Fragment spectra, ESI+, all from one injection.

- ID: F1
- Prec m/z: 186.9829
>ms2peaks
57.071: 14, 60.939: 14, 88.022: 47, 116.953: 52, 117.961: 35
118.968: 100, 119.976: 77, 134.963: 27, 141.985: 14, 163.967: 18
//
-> Reads as inorganic or metal-containing ion. (p = 0.80). Retention time: 364 s.

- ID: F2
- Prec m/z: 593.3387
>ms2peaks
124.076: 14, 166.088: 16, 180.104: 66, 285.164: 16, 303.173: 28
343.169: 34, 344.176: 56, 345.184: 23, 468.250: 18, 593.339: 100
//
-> Tentative composition C33H45N4O6+. This scan alone may not settle the call. (p = 0.72). Retention time: 364 s.
Peak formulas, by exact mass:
m/z 124.076 C7H10NO+
m/z 166.088 C9H12NO2+
m/z 180.104 C10H14NO2+
m/z 285.164 C22H21+
m/z 344.176 C22H22N3O+
m/z 593.339 C33H45N4O6+ precursor
Structure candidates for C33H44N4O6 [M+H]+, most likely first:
CCC1=C(C)C(CC2=NC(=Cc3[nH]c(CC4NC(=O)C(C)C4CC)c(C)c3CCC(=O)O)C(CCC(=O)O)=C2C)NC1=O (in silico) 0.10
none of these 0.90

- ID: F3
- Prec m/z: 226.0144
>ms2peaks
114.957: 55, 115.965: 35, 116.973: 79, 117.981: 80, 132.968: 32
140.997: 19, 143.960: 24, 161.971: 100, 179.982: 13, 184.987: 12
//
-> Reads as inorganic or metal-containing ion. (p = 0.80). Retention time: 365 s.

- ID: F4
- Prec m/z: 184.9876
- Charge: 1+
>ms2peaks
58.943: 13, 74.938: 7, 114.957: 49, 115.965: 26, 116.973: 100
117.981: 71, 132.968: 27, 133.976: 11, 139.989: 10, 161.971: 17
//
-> Reads as inorganic or metal-containing ion. (p = 0.80). Retention time: 367 s.

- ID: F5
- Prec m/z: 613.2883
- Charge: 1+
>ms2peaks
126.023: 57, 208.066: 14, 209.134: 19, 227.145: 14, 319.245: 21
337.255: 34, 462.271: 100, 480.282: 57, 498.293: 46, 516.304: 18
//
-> Tentatively 3-Sulfocholyltaurine, CC(CCC(=O)NCCS(=O)(=O)O)C1CCC2C3C(O)CC4CC(OS(=O)(=O)O)CCC4(C)C3CC(O)C12C or a related isomer (C26H45NO10S2, [M+NH4]+). Class: Steroids and steroid derivatives. (p = 0.52). Retention time: 367 s.
Peak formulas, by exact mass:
m/z 126.023 C2H8NO3S+
m/z 208.066 C7H14NO4S+
m/z 498.293 C23H48NO6S2+
m/z 516.304 C26H46NO7S+ (H3NO3S lost)
Structure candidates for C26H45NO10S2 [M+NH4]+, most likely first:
3-Sulfocholyltaurine, CC(CCC(=O)NCCS(=O)(=O)O)C1CCC2C3C(O)CC4CC(OS(=O)(=O)O)CCC4(C)C3CC(O)C12C 0.26
CC(CCC(=O)NCCS(=O)(=O)O)C1CCC2C3C(OS(=O)(=O)O)CC4CC(O)CCC4(C)C3CC(O)C12C 0.16
none of these 0.58

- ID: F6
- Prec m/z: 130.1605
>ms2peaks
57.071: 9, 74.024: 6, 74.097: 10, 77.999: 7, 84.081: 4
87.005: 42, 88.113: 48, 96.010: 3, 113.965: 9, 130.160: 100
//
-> Composition C8H20N+; not identified further. Class: Organonitrogen compounds. This scan alone may not settle the call. (p = 0.93). Retention time: 368 s.
Peak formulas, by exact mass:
m/z 57.071 C4H9+ (C4H11N lost)
m/z 74.097 C4H12N+ (C4H8 lost)
m/z 88.113 C5H14N+ (C3H6 lost)
m/z 130.160 C8H20N+ precursor

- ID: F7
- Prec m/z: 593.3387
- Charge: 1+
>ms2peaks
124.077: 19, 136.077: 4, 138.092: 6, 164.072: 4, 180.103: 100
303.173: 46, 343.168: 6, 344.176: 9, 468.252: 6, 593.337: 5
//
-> [M+H]+ of C33H44N4O6, probably Urobilinogen, CCC1=C(C)C(Cc2[nH]c(Cc3[nH]c(CC4NC(=O)C(C)=C4CC)c(C)c3CCC(=O)O)c(CCC(=O)O)c2C)NC1=O. Class: Tetrapyrroles and derivatives. (p = 0.71). Retention time: 368 s.
Peak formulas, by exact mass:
m/z 124.077 C7H10NO+
m/z 136.077 C8H10NO+
m/z 138.092 C8H12NO+
m/z 180.103 C10H14NO2+
m/z 344.176 C22H22N3O+
m/z 593.337 C33H45N4O6+ precursor
Structure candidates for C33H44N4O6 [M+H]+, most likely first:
Urobilinogen, CCC1=C(C)C(Cc2[nH]c(Cc3[nH]c(CC4NC(=O)C(C)=C4CC)c(C)c3CCC(=O)O)c(CCC(=O)O)c2C)NC1=O 0.71
CCC1=C(C)C(Cc2[nH]c(Cc3[nH]c(CC4NC(=O)C(CC)=C4C)c(C)c3CCC(=O)O)c(CCC(=O)O)c2C)NC1=O 0.06
none of these 0.23

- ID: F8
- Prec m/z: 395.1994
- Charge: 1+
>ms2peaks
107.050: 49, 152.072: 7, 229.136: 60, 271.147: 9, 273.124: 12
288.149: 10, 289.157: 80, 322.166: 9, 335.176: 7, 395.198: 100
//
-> Tentative composition C20H31N2O4S+. (p = 0.73). Retention time: 370 s.
Peak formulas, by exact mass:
m/z 107.050 C7H7O+
m/z 152.072 C8H10NO2+
m/z 335.176 C18H27N2O2S+ (C2H4O2 lost)
m/z 395.198 C20H31N2O4S+ precursor

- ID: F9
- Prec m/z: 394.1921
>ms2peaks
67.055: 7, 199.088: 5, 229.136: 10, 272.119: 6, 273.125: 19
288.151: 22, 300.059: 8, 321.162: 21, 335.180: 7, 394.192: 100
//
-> Tentative composition C26H24N3O+. (p = 0.56). Retention time: 370 s.
Peak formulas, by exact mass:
m/z 67.055 C5H7+
m/z 199.088 C12H11N2O+
m/z 229.136 C14H17N2O+
m/z 272.119 C18H14N3+
m/z 273.125 C20H17O+
m/z 288.151 C19H18N3+
m/z 321.162 C25H21+ (CH3N3O lost)
m/z 394.192 C26H24N3O+ precursor
Structure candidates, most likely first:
CCc1ccc(OCc2ccccc2C(=O)Nc2ccc3nc(C)cc(N)c3c2)cc1 as [M+H-H2O]+ 0.30
Oc1cccc(CN2CCCc3nc(-c4ccccc4)c(-c4ccccc4)nc32)c1 as [M+H]+ 0.04
none of these 0.66

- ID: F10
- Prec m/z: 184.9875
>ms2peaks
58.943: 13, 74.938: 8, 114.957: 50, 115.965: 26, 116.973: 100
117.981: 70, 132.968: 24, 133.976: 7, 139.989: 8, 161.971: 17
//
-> Reads as inorganic or metal-containing ion. (p = 0.80). Retention time: 370 s.

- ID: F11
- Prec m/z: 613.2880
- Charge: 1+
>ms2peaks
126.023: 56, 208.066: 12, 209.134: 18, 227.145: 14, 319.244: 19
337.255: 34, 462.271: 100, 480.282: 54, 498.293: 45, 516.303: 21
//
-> Tentatively 3-Sulfocholyltaurine, CC(CCC(=O)NCCS(=O)(=O)O)C1CCC2C3C(O)CC4CC(OS(=O)(=O)O)CCC4(C)C3CC(O)C12C or a related isomer (C26H45NO10S2, [M+NH4]+). (p = 0.52). Retention time: 371 s.
Peak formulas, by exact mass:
m/z 126.023 C2H8NO3S+
m/z 208.066 C7H14NO4S+
m/z 498.293 C23H48NO6S2+
m/z 516.303 C26H46NO7S+ (H3NO3S lost)
Structure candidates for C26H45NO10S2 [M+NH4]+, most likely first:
3-Sulfocholyltaurine, CC(CCC(=O)NCCS(=O)(=O)O)C1CCC2C3C(O)CC4CC(OS(=O)(=O)O)CCC4(C)C3CC(O)C12C 0.26
CC(CCC(=O)NCCS(=O)(=O)O)C1CCC2C3C(OS(=O)(=O)O)CC4CC(O)CCC4(C)C3CC(O)C12C 0.16
none of these 0.58

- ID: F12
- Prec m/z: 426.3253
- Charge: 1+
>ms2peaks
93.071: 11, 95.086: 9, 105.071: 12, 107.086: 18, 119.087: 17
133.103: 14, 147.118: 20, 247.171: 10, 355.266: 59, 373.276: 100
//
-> Composition C24H44NO5+; not identified further. Class: Steroids and steroid derivatives. This scan alone may not settle the call. (p = 0.96). Retention time: 371 s.
Peak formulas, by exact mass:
m/z 93.071 C7H9+
m/z 95.086 C7H11+
m/z 105.071 C8H9+
m/z 107.086 C8H11+
m/z 119.087 C9H11+
m/z 133.103 C10H13+
m/z 147.118 C11H15+
m/z 355.266 C24H35O2+ (H9NO3 lost)
m/z 373.276 C24H37O3+ (2 H2O + NH3 lost)

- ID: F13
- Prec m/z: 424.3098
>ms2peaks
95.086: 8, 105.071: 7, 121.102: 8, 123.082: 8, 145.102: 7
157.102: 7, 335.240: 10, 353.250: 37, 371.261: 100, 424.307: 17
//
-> C24H42NO5+; most likely C24H38O5 as [M+NH4]+. No structure assigned. (p = 0.87). Retention time: 371 s.
Peak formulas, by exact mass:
m/z 95.086 C7H11+
m/z 105.071 C8H9+
m/z 121.102 C9H13+
m/z 123.082 C8H11O+
m/z 145.102 C11H13+
m/z 157.102 C12H13+
m/z 335.240 C24H31O+ (H11NO4 lost)
m/z 353.250 C24H33O2+ (H9NO3 lost)
m/z 371.261 C24H35O3+ (2 H2O + NH3 lost)
m/z 424.307 C24H42NO5+ precursor
Structure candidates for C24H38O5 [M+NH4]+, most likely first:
3-alpha-7-beta-12-keto, CC(CCC(=O)O)C1CCC2C3C(O)CC4CC(O)CCC4(C)C3CC(=O)C12C 0.30
3alpha,12beta-Dihydroxy-11-oxo-5beta-cholan-24-oic Acid, CC(CCC(=O)O)C1CCC2C3CCC4CC(O)CCC4(C)C3C(=O)C(O)C12C 0.03
6beta,12alpha-Dihydroxy-3-oxo-5beta-cholan-24-oic Acid, CC(CCC(=O)O)C1CCC2C3CC(O)C4CC(=O)CCC4(C)C3CC(O)C12C 0.03
none of these 0.64

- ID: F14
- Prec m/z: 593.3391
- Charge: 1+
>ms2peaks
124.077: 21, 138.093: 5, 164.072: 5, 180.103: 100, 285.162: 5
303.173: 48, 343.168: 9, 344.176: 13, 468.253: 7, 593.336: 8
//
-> [M+H]+ of C33H44N4O6, probably Urobilinogen, CCC1=C(C)C(Cc2[nH]c(Cc3[nH]c(CC4NC(=O)C(C)=C4CC)c(C)c3CCC(=O)O)c(CCC(=O)O)c2C)NC1=O. Class: Tetrapyrroles and derivatives. (p = 0.71). Retention time: 372 s.
Peak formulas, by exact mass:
m/z 124.077 C7H10NO+
m/z 138.093 C8H12NO+
m/z 164.072 C9H10NO2+
m/z 180.103 C10H14NO2+
m/z 344.176 C22H22N3O+
m/z 593.336 C33H45N4O6+ precursor
Structure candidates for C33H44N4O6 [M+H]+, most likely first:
Urobilinogen, CCC1=C(C)C(Cc2[nH]c(Cc3[nH]c(CC4NC(=O)C(C)=C4CC)c(C)c3CCC(=O)O)c(CCC(=O)O)c2C)NC1=O 0.71
CCC1=C(C)C(Cc2[nH]c(Cc3[nH]c(CC4NC(=O)C(CC)=C4C)c(C)c3CCC(=O)O)c(CCC(=O)O)c2C)NC1=O 0.06
none of these 0.23

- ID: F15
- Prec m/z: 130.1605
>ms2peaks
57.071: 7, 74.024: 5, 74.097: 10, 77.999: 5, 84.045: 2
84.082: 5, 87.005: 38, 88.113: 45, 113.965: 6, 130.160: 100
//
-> Composition C8H20N+; not identified further. Class: Organonitrogen compounds. This scan alone may not settle the call. (p = 0.98). Retention time: 372 s.
Peak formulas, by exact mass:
m/z 57.071 C4H9+ (C4H11N lost)
m/z 74.097 C4H12N+ (C4H8 lost)
m/z 88.113 C5H14N+ (C3H6 lost)
m/z 130.160 C8H20N+ precursor

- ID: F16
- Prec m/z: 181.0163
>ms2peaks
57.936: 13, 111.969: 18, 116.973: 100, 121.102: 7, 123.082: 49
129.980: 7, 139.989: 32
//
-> Reads as inorganic or metal-containing ion. (p = 0.80). Retention time: 372 s.

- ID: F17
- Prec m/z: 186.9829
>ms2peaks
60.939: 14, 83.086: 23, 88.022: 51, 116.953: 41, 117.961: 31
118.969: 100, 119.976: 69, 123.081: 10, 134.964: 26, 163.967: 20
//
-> Reads as inorganic or metal-containing ion. (p = 0.80). Retention time: 373 s.

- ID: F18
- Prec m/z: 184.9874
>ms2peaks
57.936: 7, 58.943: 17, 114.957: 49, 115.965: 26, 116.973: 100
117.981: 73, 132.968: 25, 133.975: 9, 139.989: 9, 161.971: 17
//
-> Reads as inorganic or metal-containing ion. (p = 0.80). Retention time: 374 s.

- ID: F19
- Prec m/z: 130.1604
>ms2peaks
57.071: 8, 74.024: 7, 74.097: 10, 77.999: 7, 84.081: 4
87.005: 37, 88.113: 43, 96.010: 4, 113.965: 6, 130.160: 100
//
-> Composition C8H20N+; not identified further. This scan alone may not settle the call. (p = 0.94). Retention time: 376 s.
Peak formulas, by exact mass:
m/z 57.071 C4H9+ (C4H11N lost)
m/z 74.097 C4H12N+ (C4H8 lost)
m/z 88.113 C5H14N+ (C3H6 lost)
m/z 130.160 C8H20N+ precursor

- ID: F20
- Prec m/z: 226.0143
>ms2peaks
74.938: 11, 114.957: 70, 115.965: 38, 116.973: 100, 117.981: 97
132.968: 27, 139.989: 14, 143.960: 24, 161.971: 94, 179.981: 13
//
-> Reads as inorganic or metal-containing ion. (p = 0.80). Retention time: 376 s.

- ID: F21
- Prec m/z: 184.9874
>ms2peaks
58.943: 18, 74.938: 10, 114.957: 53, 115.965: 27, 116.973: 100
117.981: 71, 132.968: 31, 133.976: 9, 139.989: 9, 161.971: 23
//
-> Reads as inorganic or metal-containing ion. (p = 0.80). Retention time: 377 s.

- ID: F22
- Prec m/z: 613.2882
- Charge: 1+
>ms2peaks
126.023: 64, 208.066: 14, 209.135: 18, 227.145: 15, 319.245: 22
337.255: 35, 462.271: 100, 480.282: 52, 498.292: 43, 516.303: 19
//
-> Tentatively 3-Sulfocholyltaurine, CC(CCC(=O)NCCS(=O)(=O)O)C1CCC2C3C(O)CC4CC(OS(=O)(=O)O)CCC4(C)C3CC(O)C12C or a related isomer (C26H45NO10S2, [M+NH4]+). (p = 0.52). Retention time: 379 s.
Peak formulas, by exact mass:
m/z 126.023 C2H8NO3S+
m/z 208.066 C7H14NO4S+
m/z 498.292 C23H48NO6S2+
m/z 516.303 C26H46NO7S+ (H3NO3S lost)
Structure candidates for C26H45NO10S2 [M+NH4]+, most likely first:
3-Sulfocholyltaurine, CC(CCC(=O)NCCS(=O)(=O)O)C1CCC2C3C(O)CC4CC(OS(=O)(=O)O)CCC4(C)C3CC(O)C12C 0.26
CC(CCC(=O)NCCS(=O)(=O)O)C1CCC2C3C(OS(=O)(=O)O)CC4CC(O)CCC4(C)C3CC(O)C12C 0.16
none of these 0.58

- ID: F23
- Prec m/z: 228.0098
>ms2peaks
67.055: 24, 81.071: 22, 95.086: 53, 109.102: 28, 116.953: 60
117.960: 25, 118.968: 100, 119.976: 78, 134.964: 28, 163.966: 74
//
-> Reads as inorganic or metal-containing ion. (p = 0.80). Retention time: 379 s.

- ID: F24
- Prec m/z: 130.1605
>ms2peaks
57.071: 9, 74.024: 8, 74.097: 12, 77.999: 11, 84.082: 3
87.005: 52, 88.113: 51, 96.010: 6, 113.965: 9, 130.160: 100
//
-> Composition C8H20N+; not identified further. This scan alone may not settle the call. Retention time: 379 s.

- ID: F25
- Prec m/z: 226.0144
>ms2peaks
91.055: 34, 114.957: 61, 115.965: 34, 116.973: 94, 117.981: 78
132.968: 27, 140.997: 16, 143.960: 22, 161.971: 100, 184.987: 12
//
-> Reads as inorganic or metal-containing ion. (p = 0.80). Retention time: 380 s.

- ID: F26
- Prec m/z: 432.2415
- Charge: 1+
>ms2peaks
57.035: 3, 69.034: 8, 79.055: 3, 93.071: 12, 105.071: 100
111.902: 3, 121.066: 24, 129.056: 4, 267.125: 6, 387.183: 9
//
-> C24H34NO6+; most likely C24H30O6 as [M+NH4]+. No structure assigned. This scan alone may not settle the call. (p = 0.79). Retention time: 380 s.
Peak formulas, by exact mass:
m/z 69.034 C4H5O+
m/z 93.071 C7H9+
m/z 105.071 C8H9+
m/z 121.066 C8H9O+
m/z 129.056 C6H9O3+
m/z 267.125 C14H19O5+
m/z 387.183 C22H27O6+ (C2H7N lost)
Structure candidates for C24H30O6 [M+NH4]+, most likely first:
Dimethyldibenzylidene sorbitol, Cc1ccc(C2OC3COC(c4ccc(C)c(C)c4)OC3C(C(O)CO)O2)cc1C 0.08
Cc1ccc(C2OC3COC(c4ccc(C(C)C)cc4)OC3C(C(O)CO)O2)cc1 (in silico) 0.06
Cc1ccc(C2OC3COC(c4ccc(C)cc4C)OC3C(C(O)CO)O2)c(C)c1 0.04
CCc1ccc(C2OC3COC(c4ccc(CC)cc4)OC3C(C(O)CO)O2)cc1 0.03
none of these 0.79

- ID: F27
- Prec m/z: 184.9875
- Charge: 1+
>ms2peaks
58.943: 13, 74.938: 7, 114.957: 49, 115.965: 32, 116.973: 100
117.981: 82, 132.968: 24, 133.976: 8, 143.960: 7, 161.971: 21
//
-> Reads as inorganic or metal-containing ion. (p = 0.80). Retention time: 381 s.

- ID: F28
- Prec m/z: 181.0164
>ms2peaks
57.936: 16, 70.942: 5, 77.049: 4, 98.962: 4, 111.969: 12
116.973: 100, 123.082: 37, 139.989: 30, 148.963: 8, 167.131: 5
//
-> Reads as inorganic or metal-containing ion. (p = 0.80). Retention time: 381 s.

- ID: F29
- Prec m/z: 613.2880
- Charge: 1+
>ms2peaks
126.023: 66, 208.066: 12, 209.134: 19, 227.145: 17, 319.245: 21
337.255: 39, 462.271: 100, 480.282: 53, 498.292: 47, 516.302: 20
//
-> Tentatively 3-Sulfocholyltaurine, CC(CCC(=O)NCCS(=O)(=O)O)C1CCC2C3C(O)CC4CC(OS(=O)(=O)O)CCC4(C)C3CC(O)C12C or a related isomer (C26H45NO10S2, [M+NH4]+). Class: Steroids and steroid derivatives. (p = 0.52). Retention time: 382 s.
Peak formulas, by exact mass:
m/z 126.023 C2H8NO3S+
m/z 208.066 C7H14NO4S+
m/z 498.292 C23H48NO6S2+
m/z 516.302 C26H46NO7S+ (H3NO3S lost)
Structure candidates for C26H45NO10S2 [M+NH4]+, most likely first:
3-Sulfocholyltaurine, CC(CCC(=O)NCCS(=O)(=O)O)C1CCC2C3C(O)CC4CC(OS(=O)(=O)O)CCC4(C)C3CC(O)C12C 0.26
CC(CCC(=O)NCCS(=O)(=O)O)C1CCC2C3C(OS(=O)(=O)O)CC4CC(O)CCC4(C)C3CC(O)C12C 0.16
none of these 0.58

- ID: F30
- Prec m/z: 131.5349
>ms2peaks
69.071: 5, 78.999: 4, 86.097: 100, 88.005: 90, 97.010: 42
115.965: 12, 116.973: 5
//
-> Unknown. Retention time: 382 s.

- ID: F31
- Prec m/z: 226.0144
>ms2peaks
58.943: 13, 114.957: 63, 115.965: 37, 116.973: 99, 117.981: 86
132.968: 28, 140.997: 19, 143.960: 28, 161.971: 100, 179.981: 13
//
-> Reads as inorganic or metal-containing ion. (p = 0.80). Retention time: 383 s.

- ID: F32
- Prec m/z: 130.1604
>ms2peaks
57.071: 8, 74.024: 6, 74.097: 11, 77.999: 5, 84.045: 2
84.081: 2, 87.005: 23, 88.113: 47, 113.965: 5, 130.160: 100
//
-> Composition C8H20N+; not identified further. This scan alone may not settle the call. (p = 0.92). Retention time: 383 s.
Peak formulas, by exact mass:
m/z 57.071 C4H9+ (C4H11N lost)
m/z 74.097 C4H12N+ (C4H8 lost)
m/z 88.113 C5H14N+ (C3H6 lost)
m/z 130.160 C8H20N+ precursor

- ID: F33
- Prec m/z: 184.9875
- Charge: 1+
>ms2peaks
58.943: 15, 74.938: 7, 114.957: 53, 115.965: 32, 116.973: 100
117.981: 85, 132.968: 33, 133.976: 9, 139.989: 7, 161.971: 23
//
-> Reads as inorganic or metal-containing ion. (p = 0.80). Retention time: 384 s.

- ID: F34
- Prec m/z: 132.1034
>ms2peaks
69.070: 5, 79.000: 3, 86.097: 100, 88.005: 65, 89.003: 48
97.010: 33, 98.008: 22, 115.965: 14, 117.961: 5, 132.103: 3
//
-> Tentative composition C6H14NO2+. This scan alone may not settle the call. Much of the strong signal is not assigned to this ion. Retention time: 384 s.

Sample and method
Organism or sample type: Mus musculus
Mass spectrometer: Q Exactive
Study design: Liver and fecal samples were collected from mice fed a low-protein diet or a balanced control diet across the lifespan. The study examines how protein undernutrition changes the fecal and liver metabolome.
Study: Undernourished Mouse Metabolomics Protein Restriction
